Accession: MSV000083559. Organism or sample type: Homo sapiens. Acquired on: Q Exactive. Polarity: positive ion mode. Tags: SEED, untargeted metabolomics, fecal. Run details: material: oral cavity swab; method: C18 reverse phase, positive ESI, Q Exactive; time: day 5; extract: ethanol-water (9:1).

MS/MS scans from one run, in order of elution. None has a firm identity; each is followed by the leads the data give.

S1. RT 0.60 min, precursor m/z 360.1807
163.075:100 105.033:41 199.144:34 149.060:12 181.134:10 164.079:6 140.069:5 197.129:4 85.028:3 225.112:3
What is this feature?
[M+NH4]+ of C20H22O5; best candidate, uncertain: Di(propylene glycol) dibenzoate, CC(COCC(C)OC(=O)c1ccccc1)OC(=O)c1ccccc1. Likely class: Benzene and substituted derivatives.
Candidates for C20H22O5 [M+NH4]+, with the chance of each: Di(propylene glycol) dibenzoate, CC(COCC(C)OC(=O)c1ccccc1)OC(=O)c1ccccc1 (0.60) | 2-(2-benzoyloxypropoxy)propyl benzoate, CC(COC(=O)c1ccccc1)OCC(C)OC(=O)c1ccccc1 (0.14) | 2-(1-benzoyloxypropan-2-yloxy)propyl benzoate, CC(COC(=O)c1ccccc1)OC(C)COC(=O)c1ccccc1 (0.06) | 3-(3-benzoyloxypropoxy)propyl benzoate, O=C(OCCCOCCCOC(=O)c1ccccc1)c1ccccc1 (0.04) | other (0.16)
Annotated peaks: 163.075: C10H11O2+ | 149.060: C9H9O2+ | 105.033: C7H5O+

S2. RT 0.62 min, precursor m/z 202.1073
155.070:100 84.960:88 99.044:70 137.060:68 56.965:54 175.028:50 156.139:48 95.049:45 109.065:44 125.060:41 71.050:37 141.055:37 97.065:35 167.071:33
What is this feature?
[M+H]+ of C9H15NO4; best candidate, uncertain: 4-(4-oxopentanoylamino)butanoic acid, CC(=O)CCC(=O)NCCCC(=O)O.
Candidates for C9H15NO4 [M+H]+, with the chance of each: 4-(4-oxopentanoylamino)butanoic acid, CC(=O)CCC(=O)NCCCC(=O)O (0.69) | other (0.31)
Annotated peaks: 167.071: C9H11O3+ (H2O + NH3 lost) | 155.070: C8H11O3+ (CH5NO lost) | 141.055: C7H9O3+ (C2H7NO lost) | 137.060: C8H9O2+ (CH7NO2 lost) | 125.060: C7H9O2+ (C2H7NO2 lost) | 109.065: C7H9O+ (C2H7NO3 lost) | 99.044: C5H7O2+ | 97.065: C6H9O+ | 95.049: C6H7O+ | 71.050: C4H7O+

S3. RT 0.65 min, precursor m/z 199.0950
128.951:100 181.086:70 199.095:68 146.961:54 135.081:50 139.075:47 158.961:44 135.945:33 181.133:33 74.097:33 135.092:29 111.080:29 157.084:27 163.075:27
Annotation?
C10H15O4+; most likely C10H14O4 as [M+H]+. No structure assigned. Some main peaks are unassigned, so the spectrum may be mixed.

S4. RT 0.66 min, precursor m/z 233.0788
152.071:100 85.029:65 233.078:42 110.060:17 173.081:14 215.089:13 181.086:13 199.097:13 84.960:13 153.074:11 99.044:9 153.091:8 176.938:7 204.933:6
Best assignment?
Tentative composition C11H14NaO4+. This spectrum alone may not be enough to confirm it.

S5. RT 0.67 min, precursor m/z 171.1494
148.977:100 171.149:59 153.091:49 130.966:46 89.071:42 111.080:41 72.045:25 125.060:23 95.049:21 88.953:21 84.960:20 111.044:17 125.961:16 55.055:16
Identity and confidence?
Tentative composition C9H19N2O+. Some main peaks are unassigned, so the spectrum may be mixed.

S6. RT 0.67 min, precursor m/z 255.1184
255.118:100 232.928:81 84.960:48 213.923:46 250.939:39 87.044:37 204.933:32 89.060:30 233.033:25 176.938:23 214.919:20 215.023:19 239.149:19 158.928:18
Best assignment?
Fragments with one fitting formula: 89.060 C4H9O2+, 87.044 C4H7O2+.

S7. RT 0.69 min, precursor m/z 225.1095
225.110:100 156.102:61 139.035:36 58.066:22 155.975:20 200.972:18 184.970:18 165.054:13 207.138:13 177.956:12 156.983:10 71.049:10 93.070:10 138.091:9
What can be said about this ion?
Tentative composition C10H18NaO4+. This scan alone may not settle the call. Some main peaks are unassigned, so the spectrum may be mixed.

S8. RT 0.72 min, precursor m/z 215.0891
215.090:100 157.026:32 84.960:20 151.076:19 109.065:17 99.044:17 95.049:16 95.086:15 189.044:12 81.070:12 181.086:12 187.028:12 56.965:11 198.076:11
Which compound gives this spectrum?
Tentative composition C8H16NaO5+. This spectrum alone may not be enough to confirm it.

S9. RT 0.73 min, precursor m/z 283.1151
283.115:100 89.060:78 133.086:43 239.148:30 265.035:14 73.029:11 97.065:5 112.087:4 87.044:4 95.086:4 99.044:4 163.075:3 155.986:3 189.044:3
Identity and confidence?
C12H20NaO6+; most likely C12H20O6 as [M+Na]+. No structure assigned. This scan alone may not settle the call.
Annotated peaks: 283.115: C12H20NaO6+ (precursor) | 163.075: C10H11O2+ | 133.086: C6H13O3+ | 99.044: C5H7O2+ | 97.065: C6H9O+ | 95.086: C7H11+ | 89.060: C4H9O2+ | 87.044: C4H7O2+ | 73.029: C3H5O2+

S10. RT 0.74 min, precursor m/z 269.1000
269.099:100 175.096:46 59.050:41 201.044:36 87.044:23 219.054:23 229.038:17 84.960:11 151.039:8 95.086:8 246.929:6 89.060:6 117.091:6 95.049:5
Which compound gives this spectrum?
Fragments with one fitting formula: 95.086 C7H11+, 89.060 C4H9O2+, 87.044 C4H7O2+, 59.050 C3H7O+.

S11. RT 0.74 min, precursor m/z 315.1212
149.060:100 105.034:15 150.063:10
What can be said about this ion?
Likely Diethylene glycol dibenzoate, O=C(OCCOCCOC(=O)c1ccccc1)c1ccccc1 (C18H18O5, [M+H]+).
Candidates for C18H18O5 [M+H]+, with the chance of each: Diethylene glycol dibenzoate, O=C(OCCOCCOC(=O)c1ccccc1)c1ccccc1 (0.84) | other (0.16)
Annotated peaks: 149.060: C9H9O2+ | 105.034: C7H5O+ benzoyl

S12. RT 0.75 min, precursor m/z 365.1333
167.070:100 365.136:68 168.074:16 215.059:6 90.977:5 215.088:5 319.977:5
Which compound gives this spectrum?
Tentative composition C20H22NaO5+. Another ion of the same compound would help confirm this.
Annotated peaks: 365.136: C20H22NaO5+ (precursor) | 215.088: C8H16NaO5+ | 167.070: C9H11O3+

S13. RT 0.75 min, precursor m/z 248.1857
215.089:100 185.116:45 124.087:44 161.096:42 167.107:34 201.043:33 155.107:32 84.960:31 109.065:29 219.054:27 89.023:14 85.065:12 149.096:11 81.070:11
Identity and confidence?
C12H26NO4+; most likely C12H22O4 as [M+NH4]+. No structure assigned.

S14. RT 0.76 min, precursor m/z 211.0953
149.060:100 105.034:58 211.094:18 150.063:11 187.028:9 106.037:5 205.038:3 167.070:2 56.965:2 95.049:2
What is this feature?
Tentatively 2-(2-Hydroxyethoxy)ethyl benzoate, O=C(OCCOCCO)c1ccccc1 or a related isomer (C11H14O4, [M+H]+). Likely class: Benzene and substituted derivatives.
Candidates for C11H14O4 [M+H]+, with the chance of each: 2-(2-Hydroxyethoxy)ethyl benzoate, O=C(OCCOCCO)c1ccccc1 (0.44) | other (0.56)
Annotated peaks: 149.060: C9H9O2+ (C2H6O2 lost) | 105.034: C7H5O+

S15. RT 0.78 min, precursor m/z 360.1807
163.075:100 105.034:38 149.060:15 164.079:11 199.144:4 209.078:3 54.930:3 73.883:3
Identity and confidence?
[M+NH4]+ of C20H22O5; best candidate, uncertain: Di(propylene glycol) dibenzoate, CC(COCC(C)OC(=O)c1ccccc1)OC(=O)c1ccccc1. Likely class: Benzene and substituted derivatives.
Candidates for C20H22O5 [M+NH4]+, with the chance of each: Di(propylene glycol) dibenzoate, CC(COCC(C)OC(=O)c1ccccc1)OC(=O)c1ccccc1 (0.62) | 2-(2-benzoyloxypropoxy)propyl benzoate, CC(COC(=O)c1ccccc1)OCC(C)OC(=O)c1ccccc1 (0.14) | 2-(1-benzoyloxypropan-2-yloxy)propyl benzoate, CC(COC(=O)c1ccccc1)OC(C)COC(=O)c1ccccc1 (0.06) | 3-(3-benzoyloxypropoxy)propyl benzoate, O=C(OCCCOCCCOC(=O)c1ccccc1)c1ccccc1 (0.04) | other (0.14)
Annotated peaks: 163.075: C10H11O2+ | 149.060: C9H9O2+ | 105.034: C7H5O+
